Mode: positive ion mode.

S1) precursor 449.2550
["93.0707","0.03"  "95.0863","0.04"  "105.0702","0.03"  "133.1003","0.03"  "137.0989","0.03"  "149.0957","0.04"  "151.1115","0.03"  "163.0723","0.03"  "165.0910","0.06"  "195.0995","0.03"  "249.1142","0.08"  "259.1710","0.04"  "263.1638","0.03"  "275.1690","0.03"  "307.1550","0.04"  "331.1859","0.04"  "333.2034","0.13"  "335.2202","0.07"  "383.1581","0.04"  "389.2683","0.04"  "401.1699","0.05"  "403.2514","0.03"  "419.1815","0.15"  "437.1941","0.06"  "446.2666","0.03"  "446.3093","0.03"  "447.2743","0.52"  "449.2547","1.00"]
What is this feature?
By mass alone: 95.0863 C7H11+, 93.0707 C7H9+. No confident formula. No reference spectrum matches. Observed at 7.2 min.

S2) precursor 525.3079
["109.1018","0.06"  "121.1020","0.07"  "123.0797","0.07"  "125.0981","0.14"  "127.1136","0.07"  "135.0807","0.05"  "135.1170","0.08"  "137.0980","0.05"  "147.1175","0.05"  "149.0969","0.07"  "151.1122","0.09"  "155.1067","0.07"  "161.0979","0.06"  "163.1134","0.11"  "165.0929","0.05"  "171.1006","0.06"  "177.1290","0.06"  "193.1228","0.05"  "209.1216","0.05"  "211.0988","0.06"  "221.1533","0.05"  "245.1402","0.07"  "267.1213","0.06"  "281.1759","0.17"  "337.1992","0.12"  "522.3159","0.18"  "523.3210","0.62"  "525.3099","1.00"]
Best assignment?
By mass alone: 127.1136 C8H15O+, 121.1020 C9H13+, 109.1018 C8H13+. No confident formula. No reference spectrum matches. Observed at 7.2 min.

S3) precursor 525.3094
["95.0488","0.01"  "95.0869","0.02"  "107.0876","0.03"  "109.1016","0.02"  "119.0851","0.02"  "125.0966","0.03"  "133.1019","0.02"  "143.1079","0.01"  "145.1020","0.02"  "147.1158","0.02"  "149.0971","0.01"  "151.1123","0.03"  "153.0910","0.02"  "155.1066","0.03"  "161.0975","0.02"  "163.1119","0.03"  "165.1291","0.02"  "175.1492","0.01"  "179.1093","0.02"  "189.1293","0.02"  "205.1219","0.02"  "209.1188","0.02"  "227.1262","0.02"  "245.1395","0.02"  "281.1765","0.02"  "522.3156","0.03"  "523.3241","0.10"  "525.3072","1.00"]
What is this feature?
By mass alone: 165.1291 C11H17O+, 109.1016 C8H13+, 95.0869 C7H11+. No confident formula. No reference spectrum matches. Observed at 7.3 min.

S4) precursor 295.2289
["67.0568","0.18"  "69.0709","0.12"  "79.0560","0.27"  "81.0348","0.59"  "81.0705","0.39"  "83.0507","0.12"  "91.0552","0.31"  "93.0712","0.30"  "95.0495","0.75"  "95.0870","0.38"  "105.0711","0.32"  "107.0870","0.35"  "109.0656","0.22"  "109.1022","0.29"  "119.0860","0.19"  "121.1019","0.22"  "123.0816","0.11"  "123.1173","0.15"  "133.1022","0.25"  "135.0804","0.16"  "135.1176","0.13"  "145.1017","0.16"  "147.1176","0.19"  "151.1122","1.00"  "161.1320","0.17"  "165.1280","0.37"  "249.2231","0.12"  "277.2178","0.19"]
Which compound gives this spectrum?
Tentatively the lipid FA 18:3;O (C18H30O3, [M+H]+). Estimated probability 0.62. Observed at 7.3 min.
Peak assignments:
  277.2178 = C18H29O2+ loss of H2O
  249.2231 = C17H29O+ loss of CH2O2
  165.1280 = C11H17O+ loss of C7H14O2
  161.1320 = C12H17+ loss of C6H14O3
  151.1122 = C10H15O+ loss of C8H16O2
  147.1176 = C11H15+ loss of C7H16O3
  145.1017 = C11H13+ loss of C7H18O3
  135.1176 = C10H15+ loss of C8H16O3
  135.0804 = C9H11O+ loss of C9H20O2
  133.1022 = C10H13+ loss of C8H18O3
  123.1173 = C9H15+ loss of C9H16O3
  123.0816 = C8H11O+ loss of C10H20O2
  121.1019 = C9H13+ loss of C9H18O3
  119.0860 = C9H11+ loss of C9H20O3
  109.1022 = C8H13+ loss of C10H18O3
  109.0656 = C7H9O+ loss of C11H22O2
  107.0870 = C8H11+ loss of C10H20O3
  105.0711 = C8H9+ loss of C10H22O3
  95.0870 = C7H11+
  95.0495 = C6H7O+
  93.0712 = C7H9+
  91.0552 = C7H7+
  83.0507 = C5H7O+
  81.0705 = C6H9+
  81.0348 = C5H5O+
  79.0560 = C6H7+
  69.0709 = C5H9+

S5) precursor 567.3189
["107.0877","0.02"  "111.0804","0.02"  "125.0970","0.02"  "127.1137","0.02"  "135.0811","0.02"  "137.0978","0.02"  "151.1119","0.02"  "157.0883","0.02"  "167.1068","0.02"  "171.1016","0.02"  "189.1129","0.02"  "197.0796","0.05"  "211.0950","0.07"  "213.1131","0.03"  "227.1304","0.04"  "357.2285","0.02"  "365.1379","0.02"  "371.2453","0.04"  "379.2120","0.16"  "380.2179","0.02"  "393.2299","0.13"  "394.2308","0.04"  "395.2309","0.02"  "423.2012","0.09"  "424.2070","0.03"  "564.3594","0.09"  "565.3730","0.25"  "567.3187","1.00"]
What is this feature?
Best ion formula, uncertain: C28H48NaO10+. Estimated probability 0.68. Observed at 7.4 min.
Peak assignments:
  567.3187 = precursor
  423.2012 = C20H32NaO8+ loss of C8H16O2
  395.2309 = C18H35O9+ loss of C10H13NaO
  393.2299 = C22H33O6+ loss of C6H15NaO4
  371.2453 = C20H35O6+ loss of C8H13NaO4
  365.1379 = C13H26NaO10+
  227.1304 = C12H19O4+
  213.1131 = C11H17O4+
  189.1129 = C9H17O4+
  171.1016 = C9H15O3+
  167.1068 = C10H15O2+
  151.1119 = C10H15O+
  137.0978 = C9H13O+
  135.0811 = C9H11O+
  111.0804 = C7H11O+

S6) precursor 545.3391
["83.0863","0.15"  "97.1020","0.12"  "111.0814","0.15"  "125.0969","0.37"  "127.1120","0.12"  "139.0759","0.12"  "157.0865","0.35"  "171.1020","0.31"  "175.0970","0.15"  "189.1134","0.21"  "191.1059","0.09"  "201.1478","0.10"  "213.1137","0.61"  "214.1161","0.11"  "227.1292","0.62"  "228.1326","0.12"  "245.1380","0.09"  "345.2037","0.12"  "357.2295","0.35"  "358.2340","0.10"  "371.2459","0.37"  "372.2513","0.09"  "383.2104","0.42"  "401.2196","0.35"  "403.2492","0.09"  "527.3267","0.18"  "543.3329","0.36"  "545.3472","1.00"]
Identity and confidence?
Neutral losses: H2O to 527.3267. Candidate ion formulas, none certain: C34H45N2O4+ (score 0.56, explains 91%); C27H49N2O9+ (score 0.12, explains 97%). Under C34H45N2O4+: assigned ions: 527.3267 C34H43N2O3+, 401.2196 C26H29N2O2+, 383.2104 C26H27N2O+, 371.2459 C26H31N2+, 345.2037 C21H29O4+, 227.1292 C12H19O4+, 213.1137 C11H17O4+, 201.1478 C11H21O3+, 191.1059 C12H15O2+, 189.1134 C9H17O4+, 175.0970 C8H15O4+, 171.1020 C9H15O3+, 157.0865 C8H13O3+, 139.0759 C8H11O2+, 127.1120 C8H15O+, 111.0814 C7H11O+, 97.1020 C7H13+, 83.0863 C6H11+. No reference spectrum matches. Observed at 7.4 min.

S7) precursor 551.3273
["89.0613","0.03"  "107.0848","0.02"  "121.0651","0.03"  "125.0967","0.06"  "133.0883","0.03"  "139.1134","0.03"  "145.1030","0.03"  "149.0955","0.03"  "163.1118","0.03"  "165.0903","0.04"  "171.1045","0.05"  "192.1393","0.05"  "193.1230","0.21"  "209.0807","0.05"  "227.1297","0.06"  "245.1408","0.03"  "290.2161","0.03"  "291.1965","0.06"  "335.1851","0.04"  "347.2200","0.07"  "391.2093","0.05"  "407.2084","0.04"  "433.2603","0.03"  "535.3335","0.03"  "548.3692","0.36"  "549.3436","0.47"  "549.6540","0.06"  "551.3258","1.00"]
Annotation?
By mass alone: 139.1134 C9H15O+, 89.0613 C4H9O2+. No confident formula. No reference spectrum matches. Observed at 7.4 min.

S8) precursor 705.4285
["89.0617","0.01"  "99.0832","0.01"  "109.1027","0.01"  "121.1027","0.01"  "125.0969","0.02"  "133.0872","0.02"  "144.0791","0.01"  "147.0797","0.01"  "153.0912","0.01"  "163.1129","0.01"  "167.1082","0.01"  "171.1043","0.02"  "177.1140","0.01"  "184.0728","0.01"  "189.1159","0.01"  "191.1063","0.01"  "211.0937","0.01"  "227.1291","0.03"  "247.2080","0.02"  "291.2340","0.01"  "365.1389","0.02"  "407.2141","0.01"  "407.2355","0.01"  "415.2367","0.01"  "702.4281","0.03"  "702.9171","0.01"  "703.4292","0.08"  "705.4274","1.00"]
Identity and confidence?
By mass alone: 121.1027 C9H13+, 109.1027 C8H13+. No confident formula. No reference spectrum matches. Observed at 7.5 min.

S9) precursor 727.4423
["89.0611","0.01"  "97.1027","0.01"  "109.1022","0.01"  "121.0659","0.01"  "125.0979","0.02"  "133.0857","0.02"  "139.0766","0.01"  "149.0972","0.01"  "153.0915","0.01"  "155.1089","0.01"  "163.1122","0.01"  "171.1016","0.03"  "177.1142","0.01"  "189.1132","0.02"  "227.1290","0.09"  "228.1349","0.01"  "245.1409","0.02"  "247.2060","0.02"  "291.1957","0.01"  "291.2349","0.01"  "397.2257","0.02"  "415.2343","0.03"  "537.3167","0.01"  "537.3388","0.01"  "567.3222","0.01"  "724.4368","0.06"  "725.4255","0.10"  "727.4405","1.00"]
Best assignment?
By mass alone: 109.1022 C8H13+, 97.1027 C7H13+, 89.0611 C4H9O2+. No confident formula. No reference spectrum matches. Observed at 7.5 min.

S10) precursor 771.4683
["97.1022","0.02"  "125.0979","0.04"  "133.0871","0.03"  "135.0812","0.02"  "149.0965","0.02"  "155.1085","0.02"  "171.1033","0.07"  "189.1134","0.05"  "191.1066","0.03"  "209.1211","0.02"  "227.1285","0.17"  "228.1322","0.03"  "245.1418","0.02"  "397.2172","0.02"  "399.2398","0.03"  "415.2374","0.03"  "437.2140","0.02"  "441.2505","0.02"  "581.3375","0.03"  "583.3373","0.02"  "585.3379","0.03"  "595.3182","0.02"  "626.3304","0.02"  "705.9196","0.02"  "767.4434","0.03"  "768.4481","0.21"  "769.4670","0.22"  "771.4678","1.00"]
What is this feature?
By mass alone: 155.1085 C9H15O2+, 97.1022 C7H13+. No confident formula. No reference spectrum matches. Observed at 7.5 min.

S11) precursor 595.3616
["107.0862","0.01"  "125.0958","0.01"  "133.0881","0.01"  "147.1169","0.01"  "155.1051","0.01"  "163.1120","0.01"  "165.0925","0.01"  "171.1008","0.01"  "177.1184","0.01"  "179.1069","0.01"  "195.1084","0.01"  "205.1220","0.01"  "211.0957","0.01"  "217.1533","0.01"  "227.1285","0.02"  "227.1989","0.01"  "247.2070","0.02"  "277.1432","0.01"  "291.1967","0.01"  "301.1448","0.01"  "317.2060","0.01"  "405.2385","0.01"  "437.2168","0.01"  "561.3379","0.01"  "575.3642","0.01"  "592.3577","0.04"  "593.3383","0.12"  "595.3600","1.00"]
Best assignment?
Best ion formula, uncertain: C34H52NaO7+. Observed at 7.5 min.

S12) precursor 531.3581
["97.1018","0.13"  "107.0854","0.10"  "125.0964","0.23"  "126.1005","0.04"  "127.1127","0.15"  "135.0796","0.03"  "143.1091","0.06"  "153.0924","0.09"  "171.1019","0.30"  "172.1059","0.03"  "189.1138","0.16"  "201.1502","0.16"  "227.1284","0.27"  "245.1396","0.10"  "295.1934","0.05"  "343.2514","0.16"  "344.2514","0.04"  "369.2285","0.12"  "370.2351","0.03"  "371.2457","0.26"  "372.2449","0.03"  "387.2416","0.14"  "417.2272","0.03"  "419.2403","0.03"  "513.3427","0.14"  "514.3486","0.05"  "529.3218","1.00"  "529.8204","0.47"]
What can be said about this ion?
Neutral losses: H2O to 513.3427. By mass alone: 97.1018 C7H13+. No confident formula. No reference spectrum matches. Observed at 7.5 min.

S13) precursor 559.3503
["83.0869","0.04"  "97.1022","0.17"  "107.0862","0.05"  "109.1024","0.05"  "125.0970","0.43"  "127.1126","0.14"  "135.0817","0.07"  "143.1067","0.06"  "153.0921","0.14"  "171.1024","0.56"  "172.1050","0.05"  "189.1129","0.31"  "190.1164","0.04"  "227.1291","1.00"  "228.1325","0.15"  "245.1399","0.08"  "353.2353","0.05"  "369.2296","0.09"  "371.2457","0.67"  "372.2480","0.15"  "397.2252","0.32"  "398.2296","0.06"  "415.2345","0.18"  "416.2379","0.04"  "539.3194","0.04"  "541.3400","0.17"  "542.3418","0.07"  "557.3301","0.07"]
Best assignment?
Best ion formula, uncertain: C29H51O10+. Observed at 7.6 min.
Peak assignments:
  541.3400 = C29H49O9+ loss of H2O
  415.2345 = C21H35O8+ loss of C8H16O2
  397.2252 = C21H33O7+ loss of C8H18O3
  371.2457 = C20H35O6+ loss of C9H16O4
  369.2296 = C20H33O6+ loss of C9H18O4
  353.2353 = C20H33O5+
  245.1399 = C12H21O5+
  227.1291 = C12H19O4+
  189.1129 = C9H17O4+
  171.1024 = C9H15O3+
  153.0921 = C9H13O2+
  143.1067 = C8H15O2+
  135.0817 = C9H11O+
  127.1126 = C8H15O+
  109.1024 = C8H13+
  107.0862 = C8H11+
  97.1022 = C7H13+

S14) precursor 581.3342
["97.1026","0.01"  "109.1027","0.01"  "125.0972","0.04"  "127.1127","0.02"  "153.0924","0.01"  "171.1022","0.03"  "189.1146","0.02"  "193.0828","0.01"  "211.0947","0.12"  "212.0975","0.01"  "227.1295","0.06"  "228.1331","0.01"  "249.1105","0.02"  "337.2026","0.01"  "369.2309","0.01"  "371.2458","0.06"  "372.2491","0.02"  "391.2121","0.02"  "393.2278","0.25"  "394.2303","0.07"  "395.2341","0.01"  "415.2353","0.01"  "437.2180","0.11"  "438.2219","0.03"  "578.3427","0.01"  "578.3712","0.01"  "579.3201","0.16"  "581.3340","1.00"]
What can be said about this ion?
Best ion formula, uncertain: C29H50NaO10+. Observed at 7.6 min.
Peak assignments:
  581.3340 = precursor
  437.2180 = C21H34NaO8+ loss of C8H16O2
  391.2121 = C20H32NaO6+ loss of C9H18O4
  371.2458 = C20H35O6+
  227.1295 = C12H19O4+
  193.0828 = C9H14NaO3+
  171.1022 = C9H15O3+
  127.1127 = C8H15O+
  97.1026 = C7H13+

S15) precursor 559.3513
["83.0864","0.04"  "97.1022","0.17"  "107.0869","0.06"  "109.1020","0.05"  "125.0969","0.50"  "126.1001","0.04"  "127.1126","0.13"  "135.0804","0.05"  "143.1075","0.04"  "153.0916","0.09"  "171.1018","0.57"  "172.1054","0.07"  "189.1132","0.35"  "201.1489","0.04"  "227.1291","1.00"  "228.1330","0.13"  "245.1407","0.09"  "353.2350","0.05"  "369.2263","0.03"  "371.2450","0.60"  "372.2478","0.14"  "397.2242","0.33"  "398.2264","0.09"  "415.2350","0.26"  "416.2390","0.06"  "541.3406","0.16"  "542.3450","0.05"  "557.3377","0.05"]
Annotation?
Best ion formula, uncertain: C29H51O10+. Observed at 7.6 min.
Peak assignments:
  541.3406 = C29H49O9+ loss of H2O
  415.2350 = C21H35O8+ loss of C8H16O2
  397.2242 = C21H33O7+ loss of C8H18O3
  371.2450 = C20H35O6+ loss of C9H16O4
  353.2350 = C20H33O5+
  245.1407 = C12H21O5+
  227.1291 = C12H19O4+
  189.1132 = C9H17O4+
  171.1018 = C9H15O3+
  153.0916 = C9H13O2+
  135.0804 = C9H11O+
  127.1126 = C8H15O+
  109.1020 = C8H13+
  107.0869 = C8H11+
  97.1022 = C7H13+

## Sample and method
Organism: Homo sapiens
MS platform: maXis
Preparation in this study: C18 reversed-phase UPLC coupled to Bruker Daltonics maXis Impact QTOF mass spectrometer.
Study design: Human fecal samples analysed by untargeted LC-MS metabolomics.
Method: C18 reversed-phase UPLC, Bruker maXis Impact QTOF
Material: feces
Project: ONR - Human- QTOF
